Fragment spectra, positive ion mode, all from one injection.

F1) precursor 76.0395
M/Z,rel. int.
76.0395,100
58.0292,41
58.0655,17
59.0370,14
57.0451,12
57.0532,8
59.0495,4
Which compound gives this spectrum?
Tentative composition C2H6NO2+. The call may need more than this one scan. Retention time: 4.3 min.
Peaks:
58.0292 = C2H4NO+ (H2O lost)
76.0395 = C2H6NO2+ (precursor)
Structure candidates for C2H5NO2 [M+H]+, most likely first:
0.16 aci-nitroethane, CC=[N+]([O-])O
0.08 Acetohydroxamic acid, CC(=O)NO
0.03 N-hydroxy-N-methylformamide, CN(O)C=O
0.73 something else

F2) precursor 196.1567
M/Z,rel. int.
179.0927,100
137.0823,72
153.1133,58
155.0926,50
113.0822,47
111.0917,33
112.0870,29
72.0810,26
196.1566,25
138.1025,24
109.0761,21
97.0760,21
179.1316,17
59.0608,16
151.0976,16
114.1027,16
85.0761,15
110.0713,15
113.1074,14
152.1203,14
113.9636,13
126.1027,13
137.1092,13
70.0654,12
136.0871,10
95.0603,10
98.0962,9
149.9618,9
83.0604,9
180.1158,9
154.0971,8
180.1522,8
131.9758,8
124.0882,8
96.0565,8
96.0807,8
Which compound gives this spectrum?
Tentative composition C9H18N5+. Retention time: 4.3 min.
Peaks:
59.0608 = C2H7N2+ (C7H11N3 lost)
70.0654 = C4H8N+ (C5H10N4 lost)
72.0810 = C4H10N+ (C5H8N4 lost)
83.0604 = C4H7N2+ (C5H11N3 lost)
85.0761 = C4H9N2+ (C5H9N3 lost)
95.0603 = C5H7N2+ (C4H11N3 lost)
96.0565 = C4H6N3+ (C5H12N2 lost)
96.0807 = C6H10N+ (C3H8N4 lost)
97.0760 = C5H9N2+ (C4H9N3 lost)
98.0962 = C6H12N+ (C3H6N4 lost)
109.0761 = C6H9N2+ (C3H9N3 lost)
110.0713 = C5H8N3+ (C4H10N2 lost)
111.0917 = C6H11N2+ (C3H7N3 lost)
112.0870 = C5H10N3+ (C4H8N2 lost)
113.0822 = C4H9N4+ (C5H9N lost)
113.1074 = C6H13N2+ (C3H5N3 lost)
114.1027 = C5H12N3+ (C4H6N2 lost)
126.1027 = C6H12N3+ (C3H6N2 lost)
136.0871 = C7H10N3+ (C2H8N2 lost)
137.0823 = C6H9N4+ (C3H9N lost)
138.1025 = C7H12N3+ (C2H6N2 lost)
151.0976 = C7H11N4+ (C2H7N lost)
153.1133 = C7H13N4+ (C2H5N lost)
196.1566 = C9H18N5+ (precursor)

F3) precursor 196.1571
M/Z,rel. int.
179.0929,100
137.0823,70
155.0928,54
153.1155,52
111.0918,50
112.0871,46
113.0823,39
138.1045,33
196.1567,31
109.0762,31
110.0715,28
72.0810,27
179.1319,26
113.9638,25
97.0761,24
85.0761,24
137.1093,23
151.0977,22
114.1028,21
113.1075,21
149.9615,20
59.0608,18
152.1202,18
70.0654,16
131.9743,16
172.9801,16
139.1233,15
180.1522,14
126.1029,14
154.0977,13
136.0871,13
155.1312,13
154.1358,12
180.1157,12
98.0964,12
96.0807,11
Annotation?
Tentative composition C9H18N5+. Retention time: 5.0 min.
Peaks:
59.0608 = C2H7N2+ (C7H11N3 lost)
70.0654 = C4H8N+ (C5H10N4 lost)
72.0810 = C4H10N+ (C5H8N4 lost)
85.0761 = C4H9N2+ (C5H9N3 lost)
96.0807 = C6H10N+ (C3H8N4 lost)
97.0761 = C5H9N2+ (C4H9N3 lost)
98.0964 = C6H12N+ (C3H6N4 lost)
109.0762 = C6H9N2+ (C3H9N3 lost)
110.0715 = C5H8N3+ (C4H10N2 lost)
111.0918 = C6H11N2+ (C3H7N3 lost)
112.0871 = C5H10N3+ (C4H8N2 lost)
113.0823 = C4H9N4+ (C5H9N lost)
113.1075 = C6H13N2+ (C3H5N3 lost)
114.1028 = C5H12N3+ (C4H6N2 lost)
126.1029 = C6H12N3+ (C3H6N2 lost)
136.0871 = C7H10N3+ (C2H8N2 lost)
137.0823 = C6H9N4+ (C3H9N lost)
139.1233 = C8H15N2+ (CH3N3 lost)
151.0977 = C7H11N4+ (C2H7N lost)
196.1567 = C9H18N5+ (precursor)

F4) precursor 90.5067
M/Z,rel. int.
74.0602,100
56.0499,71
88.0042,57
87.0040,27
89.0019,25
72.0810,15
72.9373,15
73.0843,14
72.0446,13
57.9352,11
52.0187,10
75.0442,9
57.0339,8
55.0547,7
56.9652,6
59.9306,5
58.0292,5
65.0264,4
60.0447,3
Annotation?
Not annotated. Retention time: 5.1 min.

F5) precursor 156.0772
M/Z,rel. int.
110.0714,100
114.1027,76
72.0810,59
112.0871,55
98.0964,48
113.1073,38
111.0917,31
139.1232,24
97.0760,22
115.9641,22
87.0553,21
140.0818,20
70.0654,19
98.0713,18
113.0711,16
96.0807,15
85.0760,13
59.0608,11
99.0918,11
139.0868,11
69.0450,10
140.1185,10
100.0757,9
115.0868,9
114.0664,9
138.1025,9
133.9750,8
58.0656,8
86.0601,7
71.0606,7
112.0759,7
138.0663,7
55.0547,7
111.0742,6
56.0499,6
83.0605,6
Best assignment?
Tentatively histidine, NC(Cc1c[nH]cn1)C(=O)O (C6H9N3O2, [M+H]+). Retention time: 5.3 min.
Peaks:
55.0547 = C4H7+ (C2H3N3O2 lost)
56.0499 = C3H6N+ (C3H4N2O2 lost)
58.0656 = C3H8N+ (C3H2N2O2 lost)
59.0608 = C2H7N2+ (C4H3NO2 lost)
69.0450 = C3H5N2+ (C3H5NO2 lost)
70.0654 = C4H8N+ (C2H2N2O2 lost)
71.0606 = C3H7N2+ (C3H3NO2 lost)
72.0810 = C4H10N+ (C2N2O2 lost)
83.0605 = C4H7N2+ (C2H3NO2 lost)
85.0760 = C4H9N2+ (C2HNO2 lost)
86.0601 = C4H8NO+ (C2H2N2O lost)
87.0553 = C3H7N2O+ (C3H3NO lost)
97.0760 = C5H9N2+ (CHNO2 lost)
98.0713 = C4H8N3+ (C2H2O2 lost)
100.0757 = C5H10NO+ (CN2O lost)
110.0714 = C5H8N3+ (CH2O2 lost)
112.0871 = C5H10N3+ (CO2 lost)
113.0711 = C5H9N2O+ (HNCO lost)
114.0664 = C4H8N3O+ (C2H2O lost)
138.0663 = C6H8N3O+ (H2O lost)
Structure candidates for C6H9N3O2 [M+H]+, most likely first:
0.58 histidine, NC(Cc1c[nH]cn1)C(=O)O
0.42 something else

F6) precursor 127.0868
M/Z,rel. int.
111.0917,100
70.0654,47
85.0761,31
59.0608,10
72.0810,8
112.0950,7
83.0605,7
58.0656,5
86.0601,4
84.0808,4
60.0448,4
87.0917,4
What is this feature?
Composition C6H11N2O+; not identified further. Retention time: 5.5 min.

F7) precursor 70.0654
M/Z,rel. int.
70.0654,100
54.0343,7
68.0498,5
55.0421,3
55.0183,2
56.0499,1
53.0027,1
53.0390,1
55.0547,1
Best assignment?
Ion C4H8N+, likely [M+H]+ of C4H7N; structure open. Retention time: 6.8 min.
Peaks:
53.0390 = C4H5+ (NH3 lost)
54.0343 = C3H4N+ (CH4 lost)
56.0499 = C3H6N+ (CH2 lost)
70.0654 = C4H8N+ (precursor)
Structure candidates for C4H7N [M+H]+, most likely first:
0.15 1-Pyrroline, C1=NCCC1
0.04 2-methylcyclopropan-1-imine, CC1CC1=N
0.81 something else

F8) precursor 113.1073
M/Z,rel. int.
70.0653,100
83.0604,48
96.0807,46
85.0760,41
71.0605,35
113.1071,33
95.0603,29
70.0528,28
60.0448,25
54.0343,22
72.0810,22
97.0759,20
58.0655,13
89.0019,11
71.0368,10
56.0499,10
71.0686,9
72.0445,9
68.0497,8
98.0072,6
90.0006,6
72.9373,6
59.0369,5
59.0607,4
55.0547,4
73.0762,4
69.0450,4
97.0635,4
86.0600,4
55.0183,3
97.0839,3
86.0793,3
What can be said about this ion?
Ion C6H13N2+, likely [M+H]+ of C6H12N2; structure open. Retention time: 7.7 min.
Peaks:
54.0343 = C3H4N+ (C3H9N lost)
55.0547 = C4H7+ (C2H6N2 lost)
56.0499 = C3H6N+ (C3H7N lost)
58.0655 = C3H8N+ (C3H5N lost)
59.0607 = C2H7N2+ (C4H6 lost)
68.0497 = C4H6N+ (C2H7N lost)
70.0653 = C4H8N+ (C2H5N lost)
71.0605 = C3H7N2+ (C3H6 lost)
72.0810 = C4H10N+ (C2H3N lost)
73.0762 = C3H9N2+ (C3H4 lost)
83.0604 = C4H7N2+ (C2H6 lost)
85.0760 = C4H9N2+ (C2H4 lost)
96.0807 = C6H10N+ (NH3 lost)
97.0759 = C5H9N2+ (CH4 lost)
113.1071 = C6H13N2+ (precursor)
Structure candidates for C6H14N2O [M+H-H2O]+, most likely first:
0.14 N-acetylputrescine, CC(=O)NCCCCN
0.86 something else

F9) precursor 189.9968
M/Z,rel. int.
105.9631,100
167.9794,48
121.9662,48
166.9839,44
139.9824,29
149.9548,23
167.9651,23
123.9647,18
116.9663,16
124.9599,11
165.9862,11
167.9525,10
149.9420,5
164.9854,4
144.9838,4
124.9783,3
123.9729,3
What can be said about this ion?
Reads as inorganic or metal-containing ion. Retention time: 8.6 min.

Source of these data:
Mass spectrometer: Q-Exactive
Run type: blank
Method: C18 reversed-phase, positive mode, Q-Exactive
Study: Mouse Blood Metabolites
MassIVE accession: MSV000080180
